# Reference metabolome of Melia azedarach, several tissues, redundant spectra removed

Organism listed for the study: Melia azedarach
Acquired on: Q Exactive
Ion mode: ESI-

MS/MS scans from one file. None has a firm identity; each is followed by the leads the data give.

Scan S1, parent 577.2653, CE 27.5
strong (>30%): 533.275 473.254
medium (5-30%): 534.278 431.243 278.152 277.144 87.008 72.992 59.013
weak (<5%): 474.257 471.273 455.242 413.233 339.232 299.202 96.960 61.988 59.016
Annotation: The ion is C30H41O11-.

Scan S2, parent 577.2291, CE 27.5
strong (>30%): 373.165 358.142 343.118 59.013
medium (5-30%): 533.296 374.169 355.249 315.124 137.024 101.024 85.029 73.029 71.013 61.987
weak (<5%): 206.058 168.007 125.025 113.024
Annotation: Ion formula probably C29H37O12-.

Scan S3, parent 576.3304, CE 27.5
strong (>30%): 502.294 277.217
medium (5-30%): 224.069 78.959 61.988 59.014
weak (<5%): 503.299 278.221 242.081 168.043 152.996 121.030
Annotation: Ion formula probably C28H51NO9P-. Class: Glycerophospholipids.
Fragment ions: 59.014 C2H3O2-; 78.959 O3P-; 152.996 C3H6O5P-; 224.069 C7H15NO5P-; 502.294 C25H45NO7P- (loss of C3H6O2)
